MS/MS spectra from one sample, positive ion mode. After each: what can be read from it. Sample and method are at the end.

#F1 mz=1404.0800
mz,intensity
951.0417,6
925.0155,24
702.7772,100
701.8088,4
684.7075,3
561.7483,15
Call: Ion formula probably C78H153N2O14P2+. Another ion of the same compound would help confirm this. Some main peaks are unassigned, so the spectrum may be mixed. It comes off at 3496 s.

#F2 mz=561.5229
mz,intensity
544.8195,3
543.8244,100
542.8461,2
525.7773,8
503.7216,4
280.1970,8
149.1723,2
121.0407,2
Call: Ion formula probably C37H69O3+. A better scan would help confirm this. Some main peaks are unassigned, so the spectrum may be mixed. It comes off at 3496 s.

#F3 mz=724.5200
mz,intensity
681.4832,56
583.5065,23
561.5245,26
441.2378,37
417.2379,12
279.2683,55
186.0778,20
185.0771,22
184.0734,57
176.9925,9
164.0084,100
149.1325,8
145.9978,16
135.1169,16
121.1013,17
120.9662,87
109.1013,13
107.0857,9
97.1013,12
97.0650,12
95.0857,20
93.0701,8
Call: Ion formula probably C39H76NNaO7P+. Class: Glycerophospholipids. A better scan would help confirm this. (p = 0.89). It comes off at 3503 s.
Annotated peaks: 681.4832 C37H71NaO7P+ (C2H5N lost) | 583.5065 C37H68NaO3+ | 441.2378 C21H39NaO6P+ | 279.2683 C19H35O+ | 176.9925 C3H7NaO5P+ | 164.0084 C2H8NNaO4P+ | 149.1325 C11H17+ | 145.9978 C2H6NNaO3P+ | 135.1169 C10H15+ | 121.1013 C9H13+ | 109.1013 C8H13+ | 107.0857 C8H11+ | 97.1013 C7H13+ | 97.0650 C6H9O+ | 95.0857 C7H11+ | 93.0701 C7H9+

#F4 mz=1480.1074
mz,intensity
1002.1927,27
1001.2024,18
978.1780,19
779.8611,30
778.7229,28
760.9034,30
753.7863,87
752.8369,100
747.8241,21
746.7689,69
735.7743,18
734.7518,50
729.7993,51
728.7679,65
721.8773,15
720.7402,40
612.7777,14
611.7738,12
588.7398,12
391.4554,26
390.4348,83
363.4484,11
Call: Ion formula probably C84H157N2O14P2+. Another ion of the same compound would help confirm this. Some main peaks are unassigned, so the spectrum may be mixed. It comes off at 3512 s.

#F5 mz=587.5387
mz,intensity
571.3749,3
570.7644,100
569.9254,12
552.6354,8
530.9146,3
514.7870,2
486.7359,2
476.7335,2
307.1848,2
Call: Ion formula probably C39H71O3+. A better scan would help confirm this. Some main peaks are unassigned, so the spectrum may be mixed. It comes off at 3517 s.

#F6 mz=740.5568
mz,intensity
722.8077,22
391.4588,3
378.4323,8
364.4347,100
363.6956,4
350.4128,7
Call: Ion formula probably C42H79NO7P+. A better scan would help confirm this. Some main peaks are unassigned, so the spectrum may be mixed. It comes off at 3522 s.

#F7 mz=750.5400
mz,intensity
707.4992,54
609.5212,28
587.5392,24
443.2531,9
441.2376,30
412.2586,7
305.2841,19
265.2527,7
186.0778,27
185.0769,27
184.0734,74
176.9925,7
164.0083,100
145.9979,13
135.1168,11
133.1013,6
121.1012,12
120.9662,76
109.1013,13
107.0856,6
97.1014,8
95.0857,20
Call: Composition C41H78NNaO7P+; not identified further. Class: Glycerophospholipids. A better scan would help confirm this. (p = 0.92). It comes off at 3526 s.
Annotated peaks: 707.4992 C39H73NaO7P+ (C2H5N lost) | 609.5212 C39H70NaO3+ | 305.2841 C21H37O+ | 265.2527 C18H33O+ | 176.9925 C3H7NaO5P+ | 164.0083 C2H8NNaO4P+ | 145.9979 C2H6NNaO3P+ | 135.1168 C10H15+ | 133.1013 C10H13+ | 121.1012 C9H13+ | 109.1013 C8H13+ | 107.0856 C8H11+ | 97.1014 C7H13+ | 95.0857 C7H11+

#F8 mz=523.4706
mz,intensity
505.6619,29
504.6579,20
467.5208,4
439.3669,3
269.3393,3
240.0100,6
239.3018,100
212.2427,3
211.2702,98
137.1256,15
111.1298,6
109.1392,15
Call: Composition C33H63O4+; not identified further. A better scan would help confirm this. It comes off at 3532 s.

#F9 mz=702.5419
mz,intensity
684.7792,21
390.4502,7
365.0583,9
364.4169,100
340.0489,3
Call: Ion formula probably C39H77NO7P+. A better scan would help confirm this. Some main peaks are unassigned, so the spectrum may be mixed. It comes off at 3551 s.

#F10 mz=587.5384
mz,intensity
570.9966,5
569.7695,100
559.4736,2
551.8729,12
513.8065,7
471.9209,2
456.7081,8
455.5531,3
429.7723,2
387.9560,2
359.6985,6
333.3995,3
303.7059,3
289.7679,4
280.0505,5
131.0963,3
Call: Ion formula probably C39H71O3+. A better scan would help confirm this. Some main peaks are unassigned, so the spectrum may be mixed. It comes off at 3551 s.

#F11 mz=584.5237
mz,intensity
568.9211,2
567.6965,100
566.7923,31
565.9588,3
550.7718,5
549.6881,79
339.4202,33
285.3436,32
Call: Ion formula probably C35H70NO5+. Some main peaks are unassigned, so the spectrum may be mixed. It comes off at 3557 s.

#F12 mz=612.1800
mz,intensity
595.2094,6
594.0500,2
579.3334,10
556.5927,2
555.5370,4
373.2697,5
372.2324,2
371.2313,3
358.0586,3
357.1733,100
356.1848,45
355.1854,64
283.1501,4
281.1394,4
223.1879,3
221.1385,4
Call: Likely siloxane background ion. A better scan would help confirm this. (p = 0.93). It comes off at 3557 s.

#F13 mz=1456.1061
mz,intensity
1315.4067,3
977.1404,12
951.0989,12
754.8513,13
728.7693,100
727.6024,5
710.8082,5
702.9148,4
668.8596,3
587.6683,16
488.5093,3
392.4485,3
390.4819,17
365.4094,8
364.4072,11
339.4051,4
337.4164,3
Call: Ion formula probably C82H157N2O14P2+. Another ion of the same compound would help confirm this. Some main peaks are unassigned, so the spectrum may be mixed. It comes off at 3558 s.

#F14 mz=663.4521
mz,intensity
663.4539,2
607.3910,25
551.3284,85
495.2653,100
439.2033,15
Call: Likely Tris(2,4-di-tert-butylphenyl)phosphate, CC(C)(C)c1ccc(OP(=O)(Oc2ccc(C(C)(C)C)cc2C(C)(C)C)Oc2ccc(C(C)(C)C)cc2C(C)(C)C)c(C(C)(C)C)c1 (C42H63O4P, [M+H]+). (p = 0.80). It comes off at 3560 s.
Annotated peaks: 663.4539 C42H64O4P+ precursor | 607.3910 C38H56O4P+ (C4H8 lost) | 551.3284 C34H48O4P+ | 495.2653 C30H40O4P+ | 439.2033 C26H32O4P+
Possible structures for C42H63O4P [M+H]+ (probability): 0.80 Tris(2,4-di-tert-butylphenyl)phosphate, CC(C)(C)c1ccc(OP(=O)(Oc2ccc(C(C)(C)C)cc2C(C)(C)C)Oc2ccc(C(C)(C)C)cc2C(C)(C)C)c(C(C)(C)C)c1 | 0.04 tris(3,5-ditert-butylphenyl) phosphate, CC(C)(C)c1cc(OP(=O)(Oc2cc(C(C)(C)C)cc(C(C)(C)C)c2)Oc2cc(C(C)(C)C)cc(C(C)(C)C)c2)cc(C(C)(C)C)c1 | 0.16 other

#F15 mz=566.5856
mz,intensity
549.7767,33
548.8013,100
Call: Composition C37H76NO2+; not identified further. A better scan would help confirm this. It comes off at 3561 s.

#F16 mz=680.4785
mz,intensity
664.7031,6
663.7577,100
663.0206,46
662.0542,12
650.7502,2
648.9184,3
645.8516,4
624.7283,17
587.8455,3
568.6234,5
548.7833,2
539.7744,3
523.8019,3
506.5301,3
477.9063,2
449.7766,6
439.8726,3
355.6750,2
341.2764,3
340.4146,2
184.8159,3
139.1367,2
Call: Ion formula probably C42H67NO4P+. Another ion of the same compound would help confirm this. Some main peaks are unassigned, so the spectrum may be mixed. It comes off at 3563 s.

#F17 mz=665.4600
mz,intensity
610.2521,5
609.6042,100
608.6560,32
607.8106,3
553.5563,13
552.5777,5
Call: Ion formula probably C42H64O4P+. What was isolated is the M+2 isotope of that ion. It comes off at 3564 s.

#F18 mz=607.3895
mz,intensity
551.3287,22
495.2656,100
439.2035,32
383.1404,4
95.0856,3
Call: Ion C38H56O4P+, likely [M+H]+ of C38H55O4P; structure open. Class: Organic phosphoric acids and derivatives. (p = 0.88). It comes off at 3566 s.
Annotated peaks: 551.3287 C34H48O4P+ (C4H8 lost) | 495.2656 C30H40O4P+ | 439.2035 C26H32O4P+ | 383.1404 C22H24O4P+
Possible structures for C38H55O4P [M+H]+ (probability): 0.16 CC(C)(C)c1ccc(OP(=O)(Oc2ccc(C(C)(C)C)cc2C(C)(C)C)Oc2ccc(C(C)(C)C)cc2C(C)(C)C)cc1 (in silico) | 0.04 (2-tert-butylphenyl) bis(2,4-ditert-butylphenyl) phosphate, CC(C)(C)c1ccc(OP(=O)(Oc2ccccc2C(C)(C)C)Oc2ccc(C(C)(C)C)cc2C(C)(C)C)c(C(C)(C)C)c1 | 0.80 other

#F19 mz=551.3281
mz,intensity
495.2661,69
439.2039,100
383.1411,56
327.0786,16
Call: [M+H]+ of C34H47O4P; a weak lead is bis(2,4-ditert-butylphenyl) phenyl phosphate, CC(C)(C)c1ccc(OP(=O)(Oc2ccccc2)Oc2ccc(C(C)(C)C)cc2C(C)(C)C)c(C(C)(C)C)c1 or something close to it. (p = 0.52). It comes off at 3569 s.
Annotated peaks: 495.2661 C30H40O4P+ (C4H8 lost) | 439.2039 C26H32O4P+ | 383.1411 C22H24O4P+ | 327.0786 C18H16O4P+
Possible structures for C34H47O4P [M+H]+ (probability): 0.34 bis(2,4-ditert-butylphenyl) phenyl phosphate, CC(C)(C)c1ccc(OP(=O)(Oc2ccccc2)Oc2ccc(C(C)(C)C)cc2C(C)(C)C)c(C(C)(C)C)c1 | 0.66 other

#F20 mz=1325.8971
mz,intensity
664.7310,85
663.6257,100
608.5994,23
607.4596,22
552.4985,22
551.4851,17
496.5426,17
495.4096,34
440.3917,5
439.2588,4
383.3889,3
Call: Ion formula probably C84H127O8P2+. Another ion of the same compound would help confirm this. Some main peaks are unassigned, so the spectrum may be mixed. It comes off at 3571 s.

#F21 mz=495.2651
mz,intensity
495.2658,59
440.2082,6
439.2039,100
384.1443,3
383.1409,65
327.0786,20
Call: Tentatively tris(4-tert-butylphenyl) phosphate, CC(C)(C)c1ccc(OP(=O)(Oc2ccc(C(C)(C)C)cc2)Oc2ccc(C(C)(C)C)cc2)cc1 (C30H39O4P, [M+H]+). Class: Organic phosphoric acids and derivatives. (p = 0.54). It comes off at 3571 s.
Annotated peaks: 495.2658 C30H40O4P+ precursor | 439.2039 C26H32O4P+ (C4H8 lost) | 383.1409 C22H24O4P+ | 327.0786 C18H16O4P+
Possible structures for C30H39O4P [M+H]+ (probability): 0.54 tris(4-tert-butylphenyl) phosphate, CC(C)(C)c1ccc(OP(=O)(Oc2ccc(C(C)(C)C)cc2)Oc2ccc(C(C)(C)C)cc2)cc1 | 0.09 Tris(tert-butylphenyl) phosphate, CC(C)(C)c1ccccc1OP(=O)(Oc1ccccc1C(C)(C)C)Oc1ccccc1C(C)(C)C | 0.06 tris[4-(2-methylpropyl)phenyl] phosphate, CC(C)Cc1ccc(OP(=O)(Oc2ccc(CC(C)C)cc2)Oc2ccc(CC(C)C)cc2)cc1 | 0.31 other

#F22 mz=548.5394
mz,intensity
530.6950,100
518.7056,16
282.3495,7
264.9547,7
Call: Composition C36H70NO2+; not identified further. A better scan would help confirm this. Some main peaks are unassigned, so the spectrum may be mixed. It comes off at 3573 s.

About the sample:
Source: Homo sapiens
Acquired on: LTQ Orbitrap Velos
Preparation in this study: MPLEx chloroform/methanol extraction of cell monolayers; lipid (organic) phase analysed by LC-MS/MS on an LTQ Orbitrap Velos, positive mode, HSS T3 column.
Material: primary human airway epithelial cells
Time: 36 h
Treatment: icMERS-CoV infection
Method: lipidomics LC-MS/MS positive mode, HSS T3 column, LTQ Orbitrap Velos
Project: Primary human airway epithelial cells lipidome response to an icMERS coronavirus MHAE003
